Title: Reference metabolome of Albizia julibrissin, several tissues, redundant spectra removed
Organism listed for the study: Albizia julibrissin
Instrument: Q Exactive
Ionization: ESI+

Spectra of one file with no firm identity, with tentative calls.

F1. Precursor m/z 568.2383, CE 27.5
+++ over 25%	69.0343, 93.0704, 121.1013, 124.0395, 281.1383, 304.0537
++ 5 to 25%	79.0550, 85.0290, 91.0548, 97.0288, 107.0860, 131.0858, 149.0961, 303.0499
Tentative composition C27H38NO12+. (p = 0.78).
Assigned peaks: 69.0343 = C4H5O+; 79.0550 = C6H7+; 85.0290 = C4H5O2+; 91.0548 = C7H7+; 93.0704 = C7H9+; 97.0288 = C5H5O2+; 107.0860 = C8H11+; 121.1013 = C9H13+; 124.0395 = C6H6NO2+; 131.0858 = C10H11+; 149.0961 = C10H13O+; 281.1383 = C15H21O5+; 303.0499 = C15H11O7+

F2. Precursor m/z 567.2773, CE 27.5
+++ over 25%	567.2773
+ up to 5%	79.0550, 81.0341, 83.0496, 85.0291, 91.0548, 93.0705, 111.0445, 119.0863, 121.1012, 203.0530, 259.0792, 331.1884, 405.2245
Tentative composition C27H44NaO11+. (p = 0.75).
Assigned peaks: 79.0550 = C6H7+; 81.0341 = C5H5O+; 83.0496 = C5H7O+; 85.0291 = C4H5O2+; 91.0548 = C7H7+; 93.0705 = C7H9+; 111.0445 = C6H7O2+; 119.0863 = C9H11+; 121.1012 = C9H13+; 203.0530 = C6H12NaO6+; 259.0792 = C9H16NaO7+; 331.1884 = C18H28NaO4+; 405.2245 = C21H34NaO6+; 567.2773 = C27H44NaO11+ precursor

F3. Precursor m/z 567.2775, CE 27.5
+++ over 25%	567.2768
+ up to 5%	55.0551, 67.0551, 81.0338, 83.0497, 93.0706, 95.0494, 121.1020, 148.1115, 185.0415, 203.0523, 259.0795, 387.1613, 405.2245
Tentative composition C27H44NaO11+. (p = 0.61).
Assigned peaks: 55.0551 = C4H7+; 67.0551 = C5H7+; 81.0338 = C5H5O+; 83.0497 = C5H7O+; 93.0706 = C7H9+; 95.0494 = C6H7O+; 121.1020 = C9H13+; 185.0415 = C6H10NaO5+; 203.0523 = C6H12NaO6+; 259.0795 = C9H16NaO7+; 405.2245 = C21H34NaO6+; 567.2768 = C27H44NaO11+ precursor

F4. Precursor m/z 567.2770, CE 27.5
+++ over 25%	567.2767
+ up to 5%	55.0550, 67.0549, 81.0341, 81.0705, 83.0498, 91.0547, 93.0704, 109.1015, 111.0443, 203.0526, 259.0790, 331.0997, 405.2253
Tentative composition C27H44NaO11+. (p = 0.58).
Assigned peaks: 55.0550 = C4H7+; 67.0549 = C5H7+; 81.0341 = C5H5O+; 81.0705 = C6H9+; 83.0498 = C5H7O+; 91.0547 = C7H7+; 93.0704 = C7H9+; 109.1015 = C8H13+; 111.0443 = C6H7O2+; 203.0526 = C6H12NaO6+; 259.0790 = C9H16NaO7+; 331.0997 = C12H20NaO9+; 405.2253 = C21H34NaO6+; 567.2767 = C27H44NaO11+ precursor

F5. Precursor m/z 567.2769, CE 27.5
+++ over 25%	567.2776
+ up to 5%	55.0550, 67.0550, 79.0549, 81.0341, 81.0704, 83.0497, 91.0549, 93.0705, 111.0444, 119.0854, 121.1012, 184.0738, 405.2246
Precursor loses C6H10O5 to 405.2246. By mass alone: 121.1012 C9H13+, 119.0854 C9H11+, 111.0444 C6H7O2+, 81.0704 C6H9+. Formula: undetermined. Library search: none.

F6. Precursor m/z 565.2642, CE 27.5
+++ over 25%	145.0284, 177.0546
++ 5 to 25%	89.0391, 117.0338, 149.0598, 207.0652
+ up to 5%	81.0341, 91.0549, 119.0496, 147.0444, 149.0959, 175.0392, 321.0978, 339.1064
Ion C29H41O11+, likely [M+H]+ of C29H40O11; structure open. (p = 0.80).
Assigned peaks: 89.0391 = C7H5+; 117.0338 = C8H5O+; 145.0284 = C9H5O2+; 149.0598 = C9H9O2+; 175.0392 = C10H7O3+; 177.0546 = C10H9O3+; 207.0652 = C11H11O4+

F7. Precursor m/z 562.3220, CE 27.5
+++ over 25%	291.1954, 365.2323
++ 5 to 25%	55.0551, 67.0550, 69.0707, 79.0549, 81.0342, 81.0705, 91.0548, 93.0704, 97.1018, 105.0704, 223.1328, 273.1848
Ion C27H48NO11+, likely [M+NH4]+ of C27H44O11; structure open. (p = 0.87).
Assigned peaks: 55.0551 = C4H7+; 67.0550 = C5H7+; 69.0707 = C5H9+; 79.0549 = C6H7+; 81.0342 = C5H5O+; 81.0705 = C6H9+; 91.0548 = C7H7+; 93.0704 = C7H9+; 97.1018 = C7H13+; 105.0704 = C8H9+; 223.1328 = C13H19O3+; 273.1848 = C18H25O2+; 291.1954 = C18H27O3+; 365.2323 = C21H33O5+

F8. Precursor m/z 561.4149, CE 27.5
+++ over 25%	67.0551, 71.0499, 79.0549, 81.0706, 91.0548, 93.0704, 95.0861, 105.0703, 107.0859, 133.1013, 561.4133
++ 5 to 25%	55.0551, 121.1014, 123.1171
Tentative composition C34H57O6+. (p = 0.59).
Assigned peaks: 55.0551 = C4H7+; 67.0551 = C5H7+; 71.0499 = C4H7O+; 79.0549 = C6H7+; 81.0706 = C6H9+; 91.0548 = C7H7+; 93.0704 = C7H9+; 95.0861 = C7H11+; 105.0703 = C8H9+; 107.0859 = C8H11+; 121.1014 = C9H13+; 123.1171 = C9H15+; 133.1013 = C10H13+; 561.4133 = C34H57O6+ precursor

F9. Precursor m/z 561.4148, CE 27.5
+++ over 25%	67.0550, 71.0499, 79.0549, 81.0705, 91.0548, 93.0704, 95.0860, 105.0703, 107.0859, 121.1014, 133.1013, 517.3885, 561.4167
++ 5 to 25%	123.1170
Tentative composition C34H57O6+. (p = 0.59).
Assigned peaks: 67.0550 = C5H7+; 71.0499 = C4H7O+; 79.0549 = C6H7+; 81.0705 = C6H9+; 91.0548 = C7H7+; 93.0704 = C7H9+; 95.0860 = C7H11+; 105.0703 = C8H9+; 107.0859 = C8H11+; 121.1014 = C9H13+; 123.1170 = C9H15+; 133.1013 = C10H13+; 517.3885 = C32H53O5+ (C2H4O lost); 561.4167 = C34H57O6+ precursor

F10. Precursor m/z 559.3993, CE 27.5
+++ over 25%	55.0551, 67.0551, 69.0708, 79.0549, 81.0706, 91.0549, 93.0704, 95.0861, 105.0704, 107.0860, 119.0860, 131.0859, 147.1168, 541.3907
Tentative composition C34H55O6+. (p = 0.81).
Assigned peaks: 55.0551 = C4H7+; 67.0551 = C5H7+; 69.0708 = C5H9+; 79.0549 = C6H7+; 81.0706 = C6H9+; 91.0549 = C7H7+; 93.0704 = C7H9+; 95.0861 = C7H11+; 105.0704 = C8H9+; 107.0860 = C8H11+; 119.0860 = C9H11+; 131.0859 = C10H11+; 147.1168 = C11H15+; 541.3907 = C34H53O5+ (H2O lost)

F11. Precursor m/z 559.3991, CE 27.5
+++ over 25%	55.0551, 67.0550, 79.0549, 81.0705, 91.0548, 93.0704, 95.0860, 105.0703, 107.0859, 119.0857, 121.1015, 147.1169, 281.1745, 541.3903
Tentative composition C34H55O6+. (p = 0.81).
Assigned peaks: 55.0551 = C4H7+; 67.0550 = C5H7+; 79.0549 = C6H7+; 81.0705 = C6H9+; 91.0548 = C7H7+; 93.0704 = C7H9+; 95.0860 = C7H11+; 105.0703 = C8H9+; 107.0859 = C8H11+; 119.0857 = C9H11+; 121.1015 = C9H13+; 147.1169 = C11H15+; 281.1745 = C16H25O4+; 541.3903 = C34H53O5+ (H2O lost)

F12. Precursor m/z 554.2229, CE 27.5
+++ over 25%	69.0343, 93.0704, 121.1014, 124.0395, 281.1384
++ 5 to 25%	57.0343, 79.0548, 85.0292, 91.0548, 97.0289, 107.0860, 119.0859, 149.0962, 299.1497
Tentative composition C26H36NO12+. (p = 0.63).
Assigned peaks: 57.0343 = C3H5O+; 69.0343 = C4H5O+; 79.0548 = C6H7+; 85.0292 = C4H5O2+; 91.0548 = C7H7+; 93.0704 = C7H9+; 97.0289 = C5H5O2+; 107.0860 = C8H11+; 119.0859 = C9H11+; 121.1014 = C9H13+; 124.0395 = C6H6NO2+; 149.0962 = C10H13O+; 281.1384 = C15H21O5+; 299.1497 = C15H23O6+

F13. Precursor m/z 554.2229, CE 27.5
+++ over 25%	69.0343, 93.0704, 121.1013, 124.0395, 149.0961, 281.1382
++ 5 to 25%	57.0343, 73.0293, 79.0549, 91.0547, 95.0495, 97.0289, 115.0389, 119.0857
Tentative composition C26H36NO12+. (p = 0.63).
Assigned peaks: 57.0343 = C3H5O+; 69.0343 = C4H5O+; 73.0293 = C3H5O2+; 79.0549 = C6H7+; 91.0547 = C7H7+; 93.0704 = C7H9+; 95.0495 = C6H7O+; 97.0289 = C5H5O2+; 115.0389 = C5H7O3+; 119.0857 = C9H11+; 121.1013 = C9H13+; 124.0395 = C6H6NO2+; 149.0961 = C10H13O+; 281.1382 = C15H21O5+

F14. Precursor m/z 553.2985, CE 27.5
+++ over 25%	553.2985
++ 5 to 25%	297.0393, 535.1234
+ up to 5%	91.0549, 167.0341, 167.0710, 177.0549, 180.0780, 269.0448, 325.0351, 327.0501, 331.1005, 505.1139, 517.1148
Formula: undetermined. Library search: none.

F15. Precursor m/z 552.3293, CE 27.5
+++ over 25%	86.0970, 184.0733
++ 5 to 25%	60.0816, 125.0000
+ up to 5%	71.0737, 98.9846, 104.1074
A weak lead: PC 18:1;O, C26H50NO9P, [M+H]+. (p = 0.74).
Assigned peaks: 60.0816 = C3H10N+; 86.0970 = C5H12N+; 104.1074 = C5H14NO+; 125.0000 = C2H6O4P+; 184.0733 = C5H15NO4P+

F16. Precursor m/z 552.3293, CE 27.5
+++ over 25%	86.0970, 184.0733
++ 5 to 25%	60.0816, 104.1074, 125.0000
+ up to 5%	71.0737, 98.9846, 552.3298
A weak lead: LPC 18:2;O2, C26H50NO9P, [M+H]+. (p = 0.89).
Assigned peaks: 60.0816 = C3H10N+; 86.0970 = C5H12N+; 104.1074 = C5H14NO+; 125.0000 = C2H6O4P+; 184.0733 = C5H15NO4P+; 552.3298 = C26H51NO9P+ precursor

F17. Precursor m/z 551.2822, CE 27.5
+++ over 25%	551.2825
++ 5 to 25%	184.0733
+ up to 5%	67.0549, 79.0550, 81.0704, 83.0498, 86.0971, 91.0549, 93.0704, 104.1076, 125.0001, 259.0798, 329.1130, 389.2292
Precursor loses C6H10O5 to 389.2292. By mass alone: 93.0704 C7H9+, 81.0704 C6H9+. Formula: undetermined. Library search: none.

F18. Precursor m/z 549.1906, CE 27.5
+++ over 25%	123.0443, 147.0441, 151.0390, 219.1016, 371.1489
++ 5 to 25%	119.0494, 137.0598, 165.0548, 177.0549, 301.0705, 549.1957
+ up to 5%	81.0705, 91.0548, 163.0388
Tentative formulas, best first: C34H29O7+ 0.75. Top candidate: [M+H]+ of C34H28O7. Under C34H29O7+: peaks explained: 301.0705 C16H13O6+, 219.1016 C13H15O3+, 177.0549 C10H9O3+, 165.0548 C9H9O3+, 163.0388 C9H7O3+, 151.0390 C8H7O3+, 147.0441 C9H7O2+, 137.0598 C8H9O2+, 123.0443 C7H7O2+, 119.0494 C8H7O+, 91.0548 C7H7+, 81.0705 C6H9+. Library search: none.

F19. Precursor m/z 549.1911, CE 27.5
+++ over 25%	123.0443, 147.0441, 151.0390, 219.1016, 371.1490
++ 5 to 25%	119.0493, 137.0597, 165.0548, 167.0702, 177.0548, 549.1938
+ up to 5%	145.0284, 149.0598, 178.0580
Tentative formulas, best first: C34H29O7+ 0.69. Top candidate: [M+H]+ of C34H28O7. Under C34H29O7+: fragment formulas: 219.1016 C13H15O3+, 177.0548 C10H9O3+, 167.0702 C9H11O3+, 165.0548 C9H9O3+, 151.0390 C8H7O3+, 147.0441 C9H7O2+, 137.0597 C8H9O2+, 123.0443 C7H7O2+, 119.0493 C8H7O+. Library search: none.

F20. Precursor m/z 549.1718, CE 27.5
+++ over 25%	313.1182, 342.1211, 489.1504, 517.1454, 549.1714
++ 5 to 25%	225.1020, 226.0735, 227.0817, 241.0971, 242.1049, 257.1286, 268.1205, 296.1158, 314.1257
Precursor loses CH4O to 517.1454, C2H4O2 to 489.1504. Tentative formulas, best first: C25H29N2O12+ 0.47. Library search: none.

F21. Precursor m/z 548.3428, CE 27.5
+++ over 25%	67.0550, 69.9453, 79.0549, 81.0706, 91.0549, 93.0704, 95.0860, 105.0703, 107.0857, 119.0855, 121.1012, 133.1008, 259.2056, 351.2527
A weak lead: MGMG 18:3;O, C27H46O10, [M+NH4]+. (p = 0.55).
Assigned peaks: 67.0550 = C5H7+; 79.0549 = C6H7+; 81.0706 = C6H9+; 91.0549 = C7H7+; 93.0704 = C7H9+; 95.0860 = C7H11+; 105.0703 = C8H9+; 107.0857 = C8H11+; 119.0855 = C9H11+; 121.1012 = C9H13+; 133.1008 = C10H13+; 259.2056 = C18H27O+; 351.2527 = C21H35O4+

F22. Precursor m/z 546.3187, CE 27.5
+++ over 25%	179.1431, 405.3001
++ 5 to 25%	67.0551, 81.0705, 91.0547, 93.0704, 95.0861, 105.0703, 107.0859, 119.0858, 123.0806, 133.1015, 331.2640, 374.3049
Probably PE 22:3, C27H48NO8P, as [M+H]+. (p = 0.85).
Assigned peaks: 67.0551 = C5H7+; 81.0705 = C6H9+; 91.0547 = C7H7+; 93.0704 = C7H9+; 95.0861 = C7H11+; 105.0703 = C8H9+; 107.0859 = C8H11+; 119.0858 = C9H11+; 123.0806 = C8H11O+; 133.1015 = C10H13+; 179.1431 = C12H19O+; 331.2640 = C22H35O2+; 374.3049 = C24H40NO2+; 405.3001 = C25H41O4+

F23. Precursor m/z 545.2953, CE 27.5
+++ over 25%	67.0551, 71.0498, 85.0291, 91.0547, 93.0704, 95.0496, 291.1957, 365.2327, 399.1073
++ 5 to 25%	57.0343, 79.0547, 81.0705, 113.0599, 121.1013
Precursor loses C6H12O6 to 365.2327. By mass alone: 121.1013 C9H13+, 113.0599 C6H9O2+, 95.0496 C6H7O+, 93.0704 C7H9+, 91.0547 C7H7+, 79.0547 C6H7+. Formula: undetermined. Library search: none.

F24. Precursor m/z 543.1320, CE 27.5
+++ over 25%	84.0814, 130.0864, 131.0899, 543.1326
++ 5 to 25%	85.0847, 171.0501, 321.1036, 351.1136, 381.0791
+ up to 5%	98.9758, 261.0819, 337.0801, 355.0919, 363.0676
Precursor loses C6H10O5 to 381.0791. By mass alone: 130.0864 C6H12NO2+. Formula: undetermined. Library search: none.

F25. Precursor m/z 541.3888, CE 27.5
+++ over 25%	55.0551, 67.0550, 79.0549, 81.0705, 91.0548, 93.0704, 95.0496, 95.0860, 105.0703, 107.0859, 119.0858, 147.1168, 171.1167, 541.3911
Tentative composition C34H53O5+.
Assigned peaks: 55.0551 = C4H7+; 67.0550 = C5H7+; 79.0549 = C6H7+; 81.0705 = C6H9+; 91.0548 = C7H7+; 93.0704 = C7H9+; 95.0496 = C6H7O+; 95.0860 = C7H11+; 105.0703 = C8H9+; 107.0859 = C8H11+; 119.0858 = C9H11+; 147.1168 = C11H15+; 171.1167 = C13H15+; 541.3911 = C34H53O5+ precursor

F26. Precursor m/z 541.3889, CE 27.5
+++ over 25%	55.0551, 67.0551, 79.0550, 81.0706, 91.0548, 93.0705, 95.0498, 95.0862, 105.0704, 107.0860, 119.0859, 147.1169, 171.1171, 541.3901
Tentative composition C34H53O5+.
Assigned peaks: 55.0551 = C4H7+; 67.0551 = C5H7+; 79.0550 = C6H7+; 81.0706 = C6H9+; 91.0548 = C7H7+; 93.0705 = C7H9+; 95.0498 = C6H7O+; 95.0862 = C7H11+; 105.0704 = C8H9+; 107.0860 = C8H11+; 119.0859 = C9H11+; 147.1169 = C11H15+; 171.1171 = C13H15+; 541.3901 = C34H53O5+ precursor

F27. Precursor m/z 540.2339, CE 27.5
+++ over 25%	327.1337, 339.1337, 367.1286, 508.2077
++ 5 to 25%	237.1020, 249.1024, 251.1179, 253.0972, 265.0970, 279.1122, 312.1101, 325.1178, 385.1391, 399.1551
Precursor loses CH4O to 508.2077. Tentative formulas, best first: C28H34N3O8+ 0.44. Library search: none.

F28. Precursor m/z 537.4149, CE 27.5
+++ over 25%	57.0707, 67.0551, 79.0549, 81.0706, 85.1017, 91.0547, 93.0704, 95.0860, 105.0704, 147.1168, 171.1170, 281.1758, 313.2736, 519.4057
Tentative composition C32H57O6+.
Assigned peaks: 57.0707 = C4H9+; 67.0551 = C5H7+; 79.0549 = C6H7+; 81.0706 = C6H9+; 85.1017 = C6H13+; 91.0547 = C7H7+; 93.0704 = C7H9+; 95.0860 = C7H11+; 105.0704 = C8H9+; 147.1168 = C11H15+; 171.1170 = C13H15+; 281.1758 = C16H25O4+; 313.2736 = C19H37O3+; 519.4057 = C32H55O5+ (H2O lost)

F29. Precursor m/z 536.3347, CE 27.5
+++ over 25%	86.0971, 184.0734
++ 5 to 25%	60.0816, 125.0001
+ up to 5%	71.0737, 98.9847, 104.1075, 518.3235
Ion C26H51NO8P+, likely [M+H]+ of C26H50NO8P; structure open. Class: Glycerophospholipids. (p = 0.97).
Assigned peaks: 60.0816 = C3H10N+; 86.0971 = C5H12N+; 125.0001 = C2H6O4P+; 184.0734 = C5H15NO4P+
